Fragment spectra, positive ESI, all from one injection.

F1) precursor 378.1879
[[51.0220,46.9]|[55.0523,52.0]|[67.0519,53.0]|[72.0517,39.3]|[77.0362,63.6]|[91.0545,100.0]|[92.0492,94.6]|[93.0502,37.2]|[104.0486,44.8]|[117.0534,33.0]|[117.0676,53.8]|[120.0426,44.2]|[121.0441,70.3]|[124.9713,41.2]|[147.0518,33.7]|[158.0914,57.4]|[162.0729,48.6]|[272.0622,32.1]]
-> Low-mass fragments fit 117.0534 C5H9O3+, 91.0545 C7H7+. RT 1.3 min.

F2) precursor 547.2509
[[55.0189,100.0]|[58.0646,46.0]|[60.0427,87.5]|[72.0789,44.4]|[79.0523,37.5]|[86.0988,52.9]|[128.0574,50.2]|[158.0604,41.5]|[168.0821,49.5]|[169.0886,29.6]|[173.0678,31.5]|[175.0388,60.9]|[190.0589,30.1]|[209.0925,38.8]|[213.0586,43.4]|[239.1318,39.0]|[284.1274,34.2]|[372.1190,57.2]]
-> Low-mass fragments fit 60.0427 C2H6NO+, 58.0646 C3H8N+, 55.0189 C3H3O+. RT 1.9 min.

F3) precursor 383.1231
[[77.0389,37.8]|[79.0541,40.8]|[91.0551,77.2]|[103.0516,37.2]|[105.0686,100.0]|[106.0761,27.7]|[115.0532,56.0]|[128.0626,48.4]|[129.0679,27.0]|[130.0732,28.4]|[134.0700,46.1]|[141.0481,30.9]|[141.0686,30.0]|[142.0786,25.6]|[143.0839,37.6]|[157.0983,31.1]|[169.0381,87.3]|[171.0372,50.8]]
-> Low-mass fragments fit 79.0541 C6H7+, 77.0389 C6H5+. RT 1.8 min.

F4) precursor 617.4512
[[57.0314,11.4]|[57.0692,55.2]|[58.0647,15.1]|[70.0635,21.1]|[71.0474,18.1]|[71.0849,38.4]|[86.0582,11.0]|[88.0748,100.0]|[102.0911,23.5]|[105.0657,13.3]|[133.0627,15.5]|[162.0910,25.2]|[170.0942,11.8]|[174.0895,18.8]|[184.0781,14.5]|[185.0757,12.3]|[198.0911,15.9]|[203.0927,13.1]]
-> Low-mass fragments fit 88.0748 C4H10NO+, 86.0582 C4H8NO+, 71.0849 C5H11+, 70.0635 C4H8N+, 58.0647 C3H8N+, 57.0692 C4H9+. RT 2.9 min.

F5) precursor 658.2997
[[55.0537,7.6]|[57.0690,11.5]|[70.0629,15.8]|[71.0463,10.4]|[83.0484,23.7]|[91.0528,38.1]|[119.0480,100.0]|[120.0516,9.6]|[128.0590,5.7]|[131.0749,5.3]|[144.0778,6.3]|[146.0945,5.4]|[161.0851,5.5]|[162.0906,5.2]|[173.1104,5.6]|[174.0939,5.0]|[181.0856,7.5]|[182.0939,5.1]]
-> Low-mass fragments fit 57.0690 C4H9+, 55.0537 C4H7+. RT 2.6 min.

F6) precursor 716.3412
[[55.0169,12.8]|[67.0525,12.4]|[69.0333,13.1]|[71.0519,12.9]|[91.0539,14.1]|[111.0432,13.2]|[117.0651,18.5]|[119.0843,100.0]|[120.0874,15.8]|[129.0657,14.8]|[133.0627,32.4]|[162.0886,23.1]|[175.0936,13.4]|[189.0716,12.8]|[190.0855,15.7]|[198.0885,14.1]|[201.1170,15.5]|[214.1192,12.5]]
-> Low-mass fragments fit 55.0169 C3H3O+. RT 2.6 min.

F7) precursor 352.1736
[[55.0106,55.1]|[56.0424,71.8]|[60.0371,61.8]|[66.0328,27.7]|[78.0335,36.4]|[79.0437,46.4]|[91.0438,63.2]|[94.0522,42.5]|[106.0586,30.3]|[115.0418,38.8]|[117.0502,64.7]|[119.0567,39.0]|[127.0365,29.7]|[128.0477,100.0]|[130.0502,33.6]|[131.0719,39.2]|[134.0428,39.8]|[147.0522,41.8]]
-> Unassigned. RT 1.2 min.

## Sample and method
Species: Antarctic bacteria
Instrument: Agilent QTOF
Run details: medium: ES
Title: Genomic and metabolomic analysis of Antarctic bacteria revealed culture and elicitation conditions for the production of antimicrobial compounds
Tags: Metabolome, Antarctic, Bacteria
